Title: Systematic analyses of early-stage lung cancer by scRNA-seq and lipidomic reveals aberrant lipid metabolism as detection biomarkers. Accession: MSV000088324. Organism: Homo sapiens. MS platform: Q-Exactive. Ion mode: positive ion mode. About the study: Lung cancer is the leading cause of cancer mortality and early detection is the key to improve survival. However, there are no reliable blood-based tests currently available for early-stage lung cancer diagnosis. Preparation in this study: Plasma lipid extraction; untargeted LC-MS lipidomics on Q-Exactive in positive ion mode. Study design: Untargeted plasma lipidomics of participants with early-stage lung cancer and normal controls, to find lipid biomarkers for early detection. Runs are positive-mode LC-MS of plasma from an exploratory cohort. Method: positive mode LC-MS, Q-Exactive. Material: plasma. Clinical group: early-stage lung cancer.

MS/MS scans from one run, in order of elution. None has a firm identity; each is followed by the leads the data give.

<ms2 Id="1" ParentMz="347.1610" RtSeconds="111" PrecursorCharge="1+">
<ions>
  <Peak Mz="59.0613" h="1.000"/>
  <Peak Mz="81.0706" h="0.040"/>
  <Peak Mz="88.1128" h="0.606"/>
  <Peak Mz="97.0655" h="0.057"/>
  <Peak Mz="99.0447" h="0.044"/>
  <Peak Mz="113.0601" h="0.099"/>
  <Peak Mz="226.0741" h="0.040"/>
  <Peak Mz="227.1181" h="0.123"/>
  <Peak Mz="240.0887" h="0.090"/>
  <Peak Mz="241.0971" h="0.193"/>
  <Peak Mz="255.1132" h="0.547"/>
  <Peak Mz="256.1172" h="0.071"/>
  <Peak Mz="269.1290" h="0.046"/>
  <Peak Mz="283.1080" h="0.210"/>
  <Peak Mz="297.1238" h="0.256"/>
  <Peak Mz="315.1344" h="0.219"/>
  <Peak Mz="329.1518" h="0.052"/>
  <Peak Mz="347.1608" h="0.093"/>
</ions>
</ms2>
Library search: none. Tentative formulas, best first: C18H23N2O5+, score 0.69. If right, neutral C18H22N2O5, [M+H]+. If C18H23N2O5+: assigned ions: 88.1128 C5H14N+, 59.0613 C2H7N2+.

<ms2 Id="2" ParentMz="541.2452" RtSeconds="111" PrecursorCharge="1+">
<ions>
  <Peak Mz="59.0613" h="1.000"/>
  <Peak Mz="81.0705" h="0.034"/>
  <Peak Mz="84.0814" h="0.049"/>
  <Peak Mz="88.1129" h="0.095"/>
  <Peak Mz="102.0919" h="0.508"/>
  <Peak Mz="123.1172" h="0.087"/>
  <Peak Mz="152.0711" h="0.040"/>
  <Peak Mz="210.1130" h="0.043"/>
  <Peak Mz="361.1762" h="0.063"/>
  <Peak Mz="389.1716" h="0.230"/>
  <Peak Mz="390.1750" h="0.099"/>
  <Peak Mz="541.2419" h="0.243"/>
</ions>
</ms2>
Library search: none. No confident formula. Small ions: 123.1172 C9H15+, 88.1129 C5H14N+, 59.0613 C2H7N2+.

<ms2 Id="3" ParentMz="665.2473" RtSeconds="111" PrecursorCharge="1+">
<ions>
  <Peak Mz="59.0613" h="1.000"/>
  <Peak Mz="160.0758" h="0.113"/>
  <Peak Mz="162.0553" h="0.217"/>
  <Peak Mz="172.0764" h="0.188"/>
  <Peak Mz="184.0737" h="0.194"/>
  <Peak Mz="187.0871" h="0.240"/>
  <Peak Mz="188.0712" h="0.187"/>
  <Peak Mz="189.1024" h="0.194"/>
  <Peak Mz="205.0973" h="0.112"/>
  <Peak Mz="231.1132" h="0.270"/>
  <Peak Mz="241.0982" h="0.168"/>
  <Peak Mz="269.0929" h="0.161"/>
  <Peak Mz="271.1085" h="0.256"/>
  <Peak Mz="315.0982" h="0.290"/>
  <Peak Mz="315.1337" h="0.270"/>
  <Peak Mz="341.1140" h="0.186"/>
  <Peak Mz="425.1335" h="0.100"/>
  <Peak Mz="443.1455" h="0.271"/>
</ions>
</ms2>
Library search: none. No confident formula. Small ions: 59.0613 C2H7N2+.

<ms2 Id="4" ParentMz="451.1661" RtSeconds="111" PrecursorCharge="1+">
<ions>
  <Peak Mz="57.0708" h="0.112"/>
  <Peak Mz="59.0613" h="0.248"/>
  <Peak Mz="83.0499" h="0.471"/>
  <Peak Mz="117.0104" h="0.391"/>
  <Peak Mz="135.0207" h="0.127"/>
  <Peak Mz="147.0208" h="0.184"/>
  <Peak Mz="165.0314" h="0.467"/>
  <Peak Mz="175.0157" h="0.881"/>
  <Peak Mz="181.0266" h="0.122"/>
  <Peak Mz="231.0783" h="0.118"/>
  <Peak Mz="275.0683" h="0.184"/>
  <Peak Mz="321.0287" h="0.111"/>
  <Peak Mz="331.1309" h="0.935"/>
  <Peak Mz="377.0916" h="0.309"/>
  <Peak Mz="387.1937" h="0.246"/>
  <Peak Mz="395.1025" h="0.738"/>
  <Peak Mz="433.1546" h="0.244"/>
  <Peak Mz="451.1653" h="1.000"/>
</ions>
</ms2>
Main product ions: 395.1025 C15H25O8P2+, 175.0157 C6H8O4P+, 83.0499 C5H7O+. Tentative composition C19H33O8P2+.

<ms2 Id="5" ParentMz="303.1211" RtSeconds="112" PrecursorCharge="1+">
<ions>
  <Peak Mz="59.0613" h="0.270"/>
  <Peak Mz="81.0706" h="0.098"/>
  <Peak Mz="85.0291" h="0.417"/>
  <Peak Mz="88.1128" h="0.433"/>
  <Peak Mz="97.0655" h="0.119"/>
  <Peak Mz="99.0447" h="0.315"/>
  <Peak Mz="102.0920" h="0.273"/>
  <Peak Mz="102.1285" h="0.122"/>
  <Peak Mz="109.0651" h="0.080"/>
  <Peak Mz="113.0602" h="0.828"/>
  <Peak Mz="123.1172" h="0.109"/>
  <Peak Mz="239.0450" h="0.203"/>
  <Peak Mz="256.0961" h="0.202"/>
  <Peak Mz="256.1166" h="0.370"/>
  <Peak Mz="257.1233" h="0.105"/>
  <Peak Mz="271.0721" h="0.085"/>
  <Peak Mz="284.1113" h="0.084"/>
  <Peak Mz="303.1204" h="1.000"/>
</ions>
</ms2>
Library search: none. No confident formula. Small ions: 88.1128 C5H14N+, 85.0291 C4H5O2+, 59.0613 C2H7N2+.

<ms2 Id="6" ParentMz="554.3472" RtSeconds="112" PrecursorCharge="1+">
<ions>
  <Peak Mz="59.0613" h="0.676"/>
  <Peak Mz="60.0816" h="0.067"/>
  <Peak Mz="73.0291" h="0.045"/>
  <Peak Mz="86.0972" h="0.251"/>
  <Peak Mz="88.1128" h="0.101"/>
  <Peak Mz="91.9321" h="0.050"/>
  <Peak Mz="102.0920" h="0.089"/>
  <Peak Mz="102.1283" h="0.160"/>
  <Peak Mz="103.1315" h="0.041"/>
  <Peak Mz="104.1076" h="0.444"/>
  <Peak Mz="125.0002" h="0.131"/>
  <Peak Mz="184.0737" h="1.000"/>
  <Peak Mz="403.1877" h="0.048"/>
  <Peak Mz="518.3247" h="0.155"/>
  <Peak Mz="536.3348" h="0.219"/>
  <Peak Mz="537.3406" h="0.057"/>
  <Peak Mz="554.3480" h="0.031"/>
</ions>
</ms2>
Tentatively the lipid PC 18:0;O (C26H52NO9P, [M+H]+).

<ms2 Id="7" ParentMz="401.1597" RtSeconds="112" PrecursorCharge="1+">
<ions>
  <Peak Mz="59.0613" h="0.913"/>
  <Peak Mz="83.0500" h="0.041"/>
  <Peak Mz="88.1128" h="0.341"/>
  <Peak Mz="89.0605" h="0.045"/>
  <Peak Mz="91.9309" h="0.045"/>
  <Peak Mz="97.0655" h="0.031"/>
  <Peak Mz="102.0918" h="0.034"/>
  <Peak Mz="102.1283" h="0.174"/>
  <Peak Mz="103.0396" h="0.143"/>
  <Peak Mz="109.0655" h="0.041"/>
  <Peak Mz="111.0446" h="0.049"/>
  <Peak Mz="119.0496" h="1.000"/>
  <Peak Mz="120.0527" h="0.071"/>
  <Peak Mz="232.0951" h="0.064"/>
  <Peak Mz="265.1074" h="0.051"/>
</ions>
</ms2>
Peaks explained: 265.1074 C14H17O5+, 119.0496 C8H7O+, 111.0446 C6H7O2+, 103.0396 C4H7O3+. Ion C22H25O7+, likely [M+H]+ of C22H24O7; structure open. Some main peaks are unassigned, so the spectrum may be mixed.

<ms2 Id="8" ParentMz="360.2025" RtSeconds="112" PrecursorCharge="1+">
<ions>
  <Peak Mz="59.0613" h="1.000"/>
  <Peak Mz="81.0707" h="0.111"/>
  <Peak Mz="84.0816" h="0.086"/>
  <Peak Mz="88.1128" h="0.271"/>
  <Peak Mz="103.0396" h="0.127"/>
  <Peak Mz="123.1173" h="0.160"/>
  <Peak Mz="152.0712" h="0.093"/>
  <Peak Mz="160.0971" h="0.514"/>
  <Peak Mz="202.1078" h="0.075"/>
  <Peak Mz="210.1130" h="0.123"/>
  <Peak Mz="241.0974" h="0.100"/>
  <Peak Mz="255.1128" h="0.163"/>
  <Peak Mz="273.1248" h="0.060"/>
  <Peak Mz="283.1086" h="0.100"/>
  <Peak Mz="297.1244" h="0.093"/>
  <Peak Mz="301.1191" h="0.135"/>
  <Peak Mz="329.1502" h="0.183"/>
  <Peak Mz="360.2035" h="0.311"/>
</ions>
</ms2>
Tentative composition C17H30NO7+. This spectrum alone may not be enough to confirm it.

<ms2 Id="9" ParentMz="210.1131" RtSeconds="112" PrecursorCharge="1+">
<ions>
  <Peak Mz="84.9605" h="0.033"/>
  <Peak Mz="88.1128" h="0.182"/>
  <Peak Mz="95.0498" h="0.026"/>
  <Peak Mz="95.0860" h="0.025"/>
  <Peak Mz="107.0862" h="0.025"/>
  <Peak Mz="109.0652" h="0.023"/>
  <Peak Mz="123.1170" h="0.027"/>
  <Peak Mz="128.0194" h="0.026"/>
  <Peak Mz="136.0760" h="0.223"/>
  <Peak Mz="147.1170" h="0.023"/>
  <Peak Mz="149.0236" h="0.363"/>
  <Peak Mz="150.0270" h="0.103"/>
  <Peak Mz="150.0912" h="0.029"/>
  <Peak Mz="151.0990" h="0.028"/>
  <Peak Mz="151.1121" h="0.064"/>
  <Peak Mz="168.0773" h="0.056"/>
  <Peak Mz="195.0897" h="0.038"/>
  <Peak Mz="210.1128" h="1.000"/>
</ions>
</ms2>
Main product ions: 151.1121 C10H15O+, 136.0760 C8H10NO+. Tentative composition C11H16NO3+.

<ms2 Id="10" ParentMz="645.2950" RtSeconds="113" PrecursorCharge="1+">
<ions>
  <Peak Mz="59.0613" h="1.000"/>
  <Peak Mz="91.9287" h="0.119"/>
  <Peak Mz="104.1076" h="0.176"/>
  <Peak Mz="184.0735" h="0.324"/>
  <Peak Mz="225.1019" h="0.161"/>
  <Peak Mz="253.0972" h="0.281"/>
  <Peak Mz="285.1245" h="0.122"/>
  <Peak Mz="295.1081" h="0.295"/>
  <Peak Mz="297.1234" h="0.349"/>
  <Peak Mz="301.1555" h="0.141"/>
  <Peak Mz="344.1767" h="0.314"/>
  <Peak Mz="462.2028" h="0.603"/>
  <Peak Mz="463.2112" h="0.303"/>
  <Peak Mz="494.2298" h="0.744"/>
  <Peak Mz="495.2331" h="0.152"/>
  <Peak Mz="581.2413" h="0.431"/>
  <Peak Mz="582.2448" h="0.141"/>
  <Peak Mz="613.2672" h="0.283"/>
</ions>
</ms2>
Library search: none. No confident formula. Small ions: 104.1076 C5H14NO+, 59.0613 C2H7N2+. Possible markers: 104.1076 (choline).

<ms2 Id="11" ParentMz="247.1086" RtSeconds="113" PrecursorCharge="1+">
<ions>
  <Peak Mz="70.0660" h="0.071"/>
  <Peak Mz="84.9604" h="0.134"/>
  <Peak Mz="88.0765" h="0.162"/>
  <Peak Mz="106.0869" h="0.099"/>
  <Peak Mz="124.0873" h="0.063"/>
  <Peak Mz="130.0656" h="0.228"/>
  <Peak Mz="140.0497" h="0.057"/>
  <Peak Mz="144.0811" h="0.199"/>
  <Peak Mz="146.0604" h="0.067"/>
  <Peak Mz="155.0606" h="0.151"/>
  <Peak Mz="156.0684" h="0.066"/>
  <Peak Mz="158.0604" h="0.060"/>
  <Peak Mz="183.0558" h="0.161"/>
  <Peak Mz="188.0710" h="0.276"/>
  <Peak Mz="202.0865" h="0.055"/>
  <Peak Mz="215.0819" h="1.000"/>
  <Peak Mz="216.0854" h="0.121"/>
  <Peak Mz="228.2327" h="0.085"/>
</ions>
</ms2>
Fragment formulas: 215.0819 C12H11N2O2+, 188.0710 C11H10NO2+, 183.0558 C11H7N2O+, 144.0811 C10H10N+, 130.0656 C9H8N+, 88.0765 C4H10NO+. Ion C13H15N2O3+, likely [M+H]+ of C13H14N2O3; structure open.

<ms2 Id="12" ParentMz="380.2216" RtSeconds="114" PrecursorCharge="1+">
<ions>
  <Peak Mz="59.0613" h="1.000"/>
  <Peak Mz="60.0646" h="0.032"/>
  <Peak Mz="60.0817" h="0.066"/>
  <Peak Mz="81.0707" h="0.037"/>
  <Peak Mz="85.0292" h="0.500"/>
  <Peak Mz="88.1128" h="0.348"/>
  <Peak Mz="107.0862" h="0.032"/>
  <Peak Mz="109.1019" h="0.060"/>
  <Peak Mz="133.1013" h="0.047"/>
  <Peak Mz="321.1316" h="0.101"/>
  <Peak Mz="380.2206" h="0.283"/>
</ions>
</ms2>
Tentative composition C24H30NO3+. This ion alone may not settle the call.

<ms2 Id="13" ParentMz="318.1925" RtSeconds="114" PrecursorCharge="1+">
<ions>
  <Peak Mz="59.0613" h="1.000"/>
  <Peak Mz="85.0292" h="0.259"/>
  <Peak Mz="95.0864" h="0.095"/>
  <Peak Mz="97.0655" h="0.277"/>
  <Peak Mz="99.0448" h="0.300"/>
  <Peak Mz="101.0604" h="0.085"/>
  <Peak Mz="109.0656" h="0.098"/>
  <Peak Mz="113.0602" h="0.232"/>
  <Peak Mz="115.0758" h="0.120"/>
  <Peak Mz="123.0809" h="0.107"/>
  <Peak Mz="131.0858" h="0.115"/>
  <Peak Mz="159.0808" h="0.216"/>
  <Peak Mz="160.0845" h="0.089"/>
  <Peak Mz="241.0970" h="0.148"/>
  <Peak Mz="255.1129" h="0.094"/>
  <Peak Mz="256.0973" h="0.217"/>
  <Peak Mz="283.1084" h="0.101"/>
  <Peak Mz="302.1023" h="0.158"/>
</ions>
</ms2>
Tentative composition C15H28NO6+. A better scan would help confirm this.
Candidates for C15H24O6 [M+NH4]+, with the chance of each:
- 2-[2-(2-prop-2-enoyloxypropoxy)propoxy]propyl prop-2-enoate, C=CC(=O)OCC(C)OCC(C)OCC(C)OC(=O)C=C: 18%
- C=CC(=O)OCC(C)OCC(C)OC(C)COC(=O)C=C: 6%
- C=CC(=O)OC(C)COCC(C)OCC(C)OC(=O)C=C: 4%
- not listed: 72%

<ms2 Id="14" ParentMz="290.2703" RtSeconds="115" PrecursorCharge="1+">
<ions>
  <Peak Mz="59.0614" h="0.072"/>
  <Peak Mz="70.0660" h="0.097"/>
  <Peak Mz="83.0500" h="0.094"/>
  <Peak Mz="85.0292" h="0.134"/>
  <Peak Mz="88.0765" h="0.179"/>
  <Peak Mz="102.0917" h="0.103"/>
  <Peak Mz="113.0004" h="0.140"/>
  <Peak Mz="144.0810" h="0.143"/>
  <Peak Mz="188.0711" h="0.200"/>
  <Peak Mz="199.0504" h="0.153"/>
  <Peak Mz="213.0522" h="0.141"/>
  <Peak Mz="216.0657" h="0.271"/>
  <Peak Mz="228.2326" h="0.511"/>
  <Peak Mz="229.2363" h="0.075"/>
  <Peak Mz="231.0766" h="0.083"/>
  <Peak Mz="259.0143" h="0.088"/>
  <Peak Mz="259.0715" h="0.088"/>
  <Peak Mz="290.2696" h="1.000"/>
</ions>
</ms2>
Tentative composition C16H36NO3+. A better scan would help confirm this.

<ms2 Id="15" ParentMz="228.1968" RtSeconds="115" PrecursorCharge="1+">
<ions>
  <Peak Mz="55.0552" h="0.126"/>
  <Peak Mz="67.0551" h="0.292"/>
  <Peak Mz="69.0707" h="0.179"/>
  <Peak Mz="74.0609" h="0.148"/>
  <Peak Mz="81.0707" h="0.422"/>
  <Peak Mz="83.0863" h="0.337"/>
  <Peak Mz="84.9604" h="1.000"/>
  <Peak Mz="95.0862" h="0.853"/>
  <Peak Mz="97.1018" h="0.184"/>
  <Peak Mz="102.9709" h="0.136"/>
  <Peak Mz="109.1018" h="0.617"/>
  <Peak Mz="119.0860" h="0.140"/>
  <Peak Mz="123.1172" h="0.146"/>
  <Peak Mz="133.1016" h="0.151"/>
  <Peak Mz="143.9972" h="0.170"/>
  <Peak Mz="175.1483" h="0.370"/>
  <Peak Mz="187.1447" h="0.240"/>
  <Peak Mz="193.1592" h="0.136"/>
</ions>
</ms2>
Assigned ions: 109.1018 C8H13+, 95.0862 C7H11+. Ion C13H26NO2+, likely [M+H]+ of C13H25NO2; structure open.
Candidates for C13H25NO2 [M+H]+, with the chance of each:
- 1-(heptan-2-ylamino)cyclopentane-1-carboxylic acid, CCCCCC(C)NC1(C(=O)O)CCCC1: 7%
- not listed: 93%

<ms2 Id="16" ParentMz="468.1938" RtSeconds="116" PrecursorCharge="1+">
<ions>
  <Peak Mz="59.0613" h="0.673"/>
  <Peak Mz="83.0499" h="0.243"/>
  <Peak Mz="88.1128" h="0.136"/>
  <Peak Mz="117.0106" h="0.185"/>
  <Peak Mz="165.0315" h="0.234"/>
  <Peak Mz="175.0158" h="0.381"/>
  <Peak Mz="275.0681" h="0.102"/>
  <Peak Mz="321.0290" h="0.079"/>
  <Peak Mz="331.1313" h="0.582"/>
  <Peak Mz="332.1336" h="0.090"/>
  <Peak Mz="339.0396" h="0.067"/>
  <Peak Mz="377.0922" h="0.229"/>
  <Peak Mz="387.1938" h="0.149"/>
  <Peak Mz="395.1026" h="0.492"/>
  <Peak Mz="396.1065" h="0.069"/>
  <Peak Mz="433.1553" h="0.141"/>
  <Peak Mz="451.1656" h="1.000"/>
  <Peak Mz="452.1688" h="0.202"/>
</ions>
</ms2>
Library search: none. No confident formula. Small ions: 88.1128 C5H14N+, 59.0613 C2H7N2+.

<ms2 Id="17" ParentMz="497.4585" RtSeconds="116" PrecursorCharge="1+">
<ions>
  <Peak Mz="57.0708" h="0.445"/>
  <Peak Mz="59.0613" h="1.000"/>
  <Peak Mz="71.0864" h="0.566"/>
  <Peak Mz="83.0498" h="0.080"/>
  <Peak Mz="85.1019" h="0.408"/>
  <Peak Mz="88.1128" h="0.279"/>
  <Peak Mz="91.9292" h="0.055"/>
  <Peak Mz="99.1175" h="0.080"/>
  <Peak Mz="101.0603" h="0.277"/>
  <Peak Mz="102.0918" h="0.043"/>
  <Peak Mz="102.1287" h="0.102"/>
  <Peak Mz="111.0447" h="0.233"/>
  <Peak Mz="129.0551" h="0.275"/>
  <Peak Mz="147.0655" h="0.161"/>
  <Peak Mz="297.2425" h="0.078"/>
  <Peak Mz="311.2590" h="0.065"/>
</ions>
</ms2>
Fragments: 85.1019 C6H13+, 71.0864 C5H11+, 57.0708 C4H9+. Ion formula C31H61O4+; adduct and structure open.

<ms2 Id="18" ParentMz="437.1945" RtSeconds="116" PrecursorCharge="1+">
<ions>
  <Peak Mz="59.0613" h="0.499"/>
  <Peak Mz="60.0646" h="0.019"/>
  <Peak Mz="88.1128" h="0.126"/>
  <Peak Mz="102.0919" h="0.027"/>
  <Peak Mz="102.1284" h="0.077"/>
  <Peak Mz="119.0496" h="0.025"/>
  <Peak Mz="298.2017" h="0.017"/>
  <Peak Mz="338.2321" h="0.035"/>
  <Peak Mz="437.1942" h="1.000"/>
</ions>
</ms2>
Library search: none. No confident formula. Small ions: 102.1284 C6H16N+, 88.1128 C5H14N+, 59.0613 C2H7N2+.

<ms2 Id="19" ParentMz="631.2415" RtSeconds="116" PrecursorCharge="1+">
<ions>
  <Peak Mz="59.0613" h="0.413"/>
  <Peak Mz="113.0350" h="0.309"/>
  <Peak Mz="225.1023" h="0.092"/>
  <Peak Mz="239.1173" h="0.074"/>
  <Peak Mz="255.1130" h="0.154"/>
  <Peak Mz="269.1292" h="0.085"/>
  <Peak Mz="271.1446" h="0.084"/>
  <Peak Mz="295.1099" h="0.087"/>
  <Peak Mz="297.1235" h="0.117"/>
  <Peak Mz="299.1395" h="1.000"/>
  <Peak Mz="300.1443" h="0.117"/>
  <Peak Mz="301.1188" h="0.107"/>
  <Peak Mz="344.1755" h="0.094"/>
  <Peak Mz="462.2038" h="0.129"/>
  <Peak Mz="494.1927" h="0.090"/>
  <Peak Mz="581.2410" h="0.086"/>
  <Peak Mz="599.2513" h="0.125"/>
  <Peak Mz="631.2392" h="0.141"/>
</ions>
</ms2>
Fragment formulas: 462.2038 C26H28N3O5+, 299.1395 C17H19N2O3+, 297.1235 C17H17N2O3+, 255.1130 C15H15N2O2+, 113.0350 C4H5N2O2+, 59.0613 C2H7N2+. Ion C33H35N4O9+, likely [M+H]+ of C33H34N4O9; structure open. Class: Tetrapyrroles and derivatives.

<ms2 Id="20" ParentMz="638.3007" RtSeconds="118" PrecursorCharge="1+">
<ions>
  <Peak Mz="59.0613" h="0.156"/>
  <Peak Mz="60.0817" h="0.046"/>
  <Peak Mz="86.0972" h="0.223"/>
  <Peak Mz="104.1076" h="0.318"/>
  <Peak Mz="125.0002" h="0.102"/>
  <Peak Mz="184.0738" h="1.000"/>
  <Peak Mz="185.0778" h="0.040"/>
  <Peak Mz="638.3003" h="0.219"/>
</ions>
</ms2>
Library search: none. No confident formula. Small ions: 104.1076 C5H14NO+, 86.0972 C5H12N+, 59.0613 C2H7N2+. Possible markers: 104.1076 (choline).

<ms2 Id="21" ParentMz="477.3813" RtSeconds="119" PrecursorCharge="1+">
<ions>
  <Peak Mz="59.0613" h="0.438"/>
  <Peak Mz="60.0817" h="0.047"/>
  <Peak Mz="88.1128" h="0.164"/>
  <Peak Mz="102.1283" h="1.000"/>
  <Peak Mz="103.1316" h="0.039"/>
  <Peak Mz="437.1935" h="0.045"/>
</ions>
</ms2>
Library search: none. Tentative formulas, best first: C27H49N4O3+, score 0.31. Small ions: 102.1283 C6H16N+, 88.1128 C5H14N+, 59.0613 C2H7N2+.

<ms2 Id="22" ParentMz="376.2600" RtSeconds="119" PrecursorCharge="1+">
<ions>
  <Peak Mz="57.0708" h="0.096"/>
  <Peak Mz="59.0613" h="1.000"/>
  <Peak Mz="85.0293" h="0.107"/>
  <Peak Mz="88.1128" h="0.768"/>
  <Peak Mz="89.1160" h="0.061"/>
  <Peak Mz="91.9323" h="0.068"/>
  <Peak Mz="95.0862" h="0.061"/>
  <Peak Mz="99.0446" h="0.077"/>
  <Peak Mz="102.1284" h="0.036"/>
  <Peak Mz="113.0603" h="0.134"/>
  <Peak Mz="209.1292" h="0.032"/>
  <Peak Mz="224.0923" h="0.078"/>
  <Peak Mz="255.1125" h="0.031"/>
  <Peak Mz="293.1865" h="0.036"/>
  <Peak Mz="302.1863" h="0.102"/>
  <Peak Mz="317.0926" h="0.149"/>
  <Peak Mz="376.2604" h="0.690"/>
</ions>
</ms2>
Tentative composition C21H34N3O3+. A better scan would help confirm this.
Candidates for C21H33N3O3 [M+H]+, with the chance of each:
- CC(C)(C)C(=O)Nc1cc(NC(=O)C(C)(C)C)cc(NC(=O)C(C)(C)C)c1: 26%
- CC(C)(C)C(=O)c1c(N)c(C(=O)C(C)(C)C)c(N)c(C(=O)C(C)(C)C)c1N: 5%
- CC(C)(C)C(=O)Nc1cccc(NC(=O)C(C)(C)C)c1NC(=O)C(C)(C)C: 4%
- not listed: 65%

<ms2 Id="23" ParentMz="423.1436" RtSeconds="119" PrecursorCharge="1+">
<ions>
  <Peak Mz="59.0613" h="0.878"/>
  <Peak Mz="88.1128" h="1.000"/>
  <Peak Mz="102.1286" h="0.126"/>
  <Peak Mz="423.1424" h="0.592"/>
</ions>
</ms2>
Tentative composition C22H24NaO7+. This ion alone may not settle the call. Some main peaks are unassigned, so the spectrum may be mixed.

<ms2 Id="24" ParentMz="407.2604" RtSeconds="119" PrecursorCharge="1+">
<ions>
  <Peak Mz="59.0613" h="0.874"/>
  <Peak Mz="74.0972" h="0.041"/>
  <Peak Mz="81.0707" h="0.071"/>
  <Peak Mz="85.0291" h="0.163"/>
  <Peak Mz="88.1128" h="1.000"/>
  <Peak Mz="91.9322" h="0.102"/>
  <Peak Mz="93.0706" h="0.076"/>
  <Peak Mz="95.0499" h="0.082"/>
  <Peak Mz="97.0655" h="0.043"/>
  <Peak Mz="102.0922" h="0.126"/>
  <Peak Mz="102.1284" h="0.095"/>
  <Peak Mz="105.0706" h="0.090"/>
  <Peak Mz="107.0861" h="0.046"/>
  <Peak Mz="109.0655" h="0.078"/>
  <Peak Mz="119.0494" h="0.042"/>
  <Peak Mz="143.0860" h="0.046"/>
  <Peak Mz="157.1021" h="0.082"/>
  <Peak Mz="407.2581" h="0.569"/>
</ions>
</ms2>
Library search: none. No confident formula. Small ions: 88.1128 C5H14N+, 85.0291 C4H5O2+, 59.0613 C2H7N2+.

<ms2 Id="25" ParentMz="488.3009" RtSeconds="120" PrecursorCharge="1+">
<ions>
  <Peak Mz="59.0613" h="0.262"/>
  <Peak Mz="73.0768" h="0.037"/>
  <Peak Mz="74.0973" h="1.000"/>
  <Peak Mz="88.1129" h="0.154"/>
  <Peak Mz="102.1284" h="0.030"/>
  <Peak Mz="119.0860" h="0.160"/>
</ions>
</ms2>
Tentatively glycocholic acid, CC(CCC(=O)NCC(=O)O)C1CCC2C3C(O)CC4CC(O)CCC4(C)C3CC(O)C12C (C26H43NO6, [M+Na]+). This ion alone may not settle the call.
